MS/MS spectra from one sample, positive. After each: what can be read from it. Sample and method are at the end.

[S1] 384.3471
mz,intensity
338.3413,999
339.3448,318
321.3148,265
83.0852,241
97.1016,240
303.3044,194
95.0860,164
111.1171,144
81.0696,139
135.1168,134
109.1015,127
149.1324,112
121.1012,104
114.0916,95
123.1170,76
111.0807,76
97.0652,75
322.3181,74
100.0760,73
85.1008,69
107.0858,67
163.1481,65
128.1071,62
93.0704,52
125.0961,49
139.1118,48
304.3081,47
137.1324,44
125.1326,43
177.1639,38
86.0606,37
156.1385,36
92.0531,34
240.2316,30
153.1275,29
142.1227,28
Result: The ion is C23H46NO3+. Eluted at 5.9 min.

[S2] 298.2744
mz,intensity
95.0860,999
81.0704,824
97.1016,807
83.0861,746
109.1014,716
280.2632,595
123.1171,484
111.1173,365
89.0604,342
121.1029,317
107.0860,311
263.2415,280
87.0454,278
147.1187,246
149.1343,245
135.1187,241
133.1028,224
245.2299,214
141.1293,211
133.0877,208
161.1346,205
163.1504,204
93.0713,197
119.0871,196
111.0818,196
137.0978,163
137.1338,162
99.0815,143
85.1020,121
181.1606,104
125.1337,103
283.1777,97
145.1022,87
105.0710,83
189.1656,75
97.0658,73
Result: Small ions: 123.1171 C9H15+, 111.1173 C8H15+, 109.1014 C8H13+, 97.1016 C7H13+, 95.0860 C7H11+, 89.0604 C4H9O2+, 85.1020 C6H13+, 83.0861 C6H11+, 81.0704 C6H9+. No confident formula. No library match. Eluted at 5.8 min.

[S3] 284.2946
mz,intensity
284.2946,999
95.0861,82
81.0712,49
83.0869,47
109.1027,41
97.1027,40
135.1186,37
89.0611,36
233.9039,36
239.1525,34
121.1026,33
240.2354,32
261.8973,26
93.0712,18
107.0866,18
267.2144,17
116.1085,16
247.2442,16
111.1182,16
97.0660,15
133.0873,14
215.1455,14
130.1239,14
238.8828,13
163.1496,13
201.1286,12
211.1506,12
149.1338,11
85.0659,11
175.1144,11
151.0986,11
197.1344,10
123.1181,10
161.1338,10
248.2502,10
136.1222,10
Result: Best ion formula, uncertain: C18H38NO+. Eluted at 5.8 min.

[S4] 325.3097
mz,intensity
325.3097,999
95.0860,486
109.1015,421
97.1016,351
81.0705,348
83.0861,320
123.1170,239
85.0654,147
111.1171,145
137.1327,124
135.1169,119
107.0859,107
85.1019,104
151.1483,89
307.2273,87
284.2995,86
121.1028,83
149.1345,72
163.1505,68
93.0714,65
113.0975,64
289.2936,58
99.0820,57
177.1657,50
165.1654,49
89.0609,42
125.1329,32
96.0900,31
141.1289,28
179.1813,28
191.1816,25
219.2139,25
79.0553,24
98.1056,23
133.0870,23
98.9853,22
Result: C21H41O2+; most likely C21H40O2 as [M+H]+. No structure assigned. (p = 0.75). Eluted at 5.8 min.
Annotated peaks: 79.0553: C6H7+ | 81.0705: C6H9+ | 83.0861: C6H11+ | 85.0654: C5H9O+ | 85.1019: C6H13+ | 95.0860: C7H11+ | 97.1016: C7H13+ | 107.0859: C8H11+ | 109.1015: C8H13+ | 111.1171: C8H15+ | 113.0975: C7H13O+ | 123.1170: C9H15+ | 125.1329: C9H17+ | 135.1169: C10H15+ | 137.1327: C10H17+ | 151.1483: C11H19+ | 325.3097: C21H41O2+ precursor

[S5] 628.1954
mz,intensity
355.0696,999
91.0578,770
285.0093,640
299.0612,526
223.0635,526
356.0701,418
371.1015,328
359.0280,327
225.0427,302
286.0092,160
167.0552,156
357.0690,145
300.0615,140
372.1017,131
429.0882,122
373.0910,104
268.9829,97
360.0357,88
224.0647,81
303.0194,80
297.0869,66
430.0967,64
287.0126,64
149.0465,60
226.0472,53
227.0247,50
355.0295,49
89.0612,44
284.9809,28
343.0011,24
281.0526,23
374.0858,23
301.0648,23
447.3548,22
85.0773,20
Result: Likely siloxane background ion. (p = 0.95). Eluted at 5.9 min.

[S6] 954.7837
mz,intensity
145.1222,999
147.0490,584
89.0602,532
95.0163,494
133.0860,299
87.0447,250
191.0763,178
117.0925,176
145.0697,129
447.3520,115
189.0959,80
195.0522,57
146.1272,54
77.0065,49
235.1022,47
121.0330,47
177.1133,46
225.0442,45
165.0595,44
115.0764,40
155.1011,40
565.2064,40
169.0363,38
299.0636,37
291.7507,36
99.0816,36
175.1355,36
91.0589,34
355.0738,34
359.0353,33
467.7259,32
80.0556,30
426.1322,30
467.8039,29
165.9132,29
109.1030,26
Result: Small ions: 89.0602 C4H9O2+, 87.0447 C4H7O2+. No confident formula. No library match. Eluted at 5.9 min.

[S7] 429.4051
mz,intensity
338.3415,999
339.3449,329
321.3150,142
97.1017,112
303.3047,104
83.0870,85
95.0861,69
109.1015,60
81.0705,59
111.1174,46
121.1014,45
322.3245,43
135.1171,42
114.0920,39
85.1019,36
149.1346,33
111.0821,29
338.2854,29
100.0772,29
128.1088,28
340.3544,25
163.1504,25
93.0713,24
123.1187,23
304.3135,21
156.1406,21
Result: Small ions: 109.1015 C8H13+, 97.1017 C7H13+, 95.0861 C7H11+, 81.0705 C6H9+. No confident formula. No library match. Eluted at 5.9 min.

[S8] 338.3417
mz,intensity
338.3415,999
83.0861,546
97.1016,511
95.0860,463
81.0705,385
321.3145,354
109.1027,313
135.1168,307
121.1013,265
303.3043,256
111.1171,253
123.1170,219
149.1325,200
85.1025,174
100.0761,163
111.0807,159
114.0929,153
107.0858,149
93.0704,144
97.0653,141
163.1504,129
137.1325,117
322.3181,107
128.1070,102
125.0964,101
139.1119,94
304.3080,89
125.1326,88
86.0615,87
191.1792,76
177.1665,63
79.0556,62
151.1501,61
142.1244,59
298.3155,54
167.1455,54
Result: C22H44NO+; most likely C22H43NO as [M+H]+. No structure assigned. Likely class: Fatty Acyls. (p = 0.97). Eluted at 5.8 min.
Annotated peaks: 81.0705: C6H9+ | 83.0861: C6H11+ | 93.0704: C7H9+ | 95.0860: C7H11+ | 97.0653: C6H9O+ | 97.1016: C7H13+ | 100.0761: C5H10NO+ | 107.0858: C8H11+ | 111.0807: C7H11O+ | 111.1171: C8H15+ | 121.1013: C9H13+ | 123.1170: C9H15+ | 125.0964: C8H13O+ | 125.1326: C9H17+ | 128.1070: C7H14NO+ | 135.1168: C10H15+ | 137.1325: C10H17+ | 139.1119: C9H15O+ | 149.1325: C11H17+ | 338.3415: C22H44NO+ precursor

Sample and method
Listed for the study as a whole: Homo sapiens, environmental samples
Acquired on: Orbitrap (Q-Exactive)
Study design: Runs are organised into five groups on two plates, with blanks and QC runs.
Preparation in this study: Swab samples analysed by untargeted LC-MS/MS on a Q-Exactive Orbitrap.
Sample: material: swab
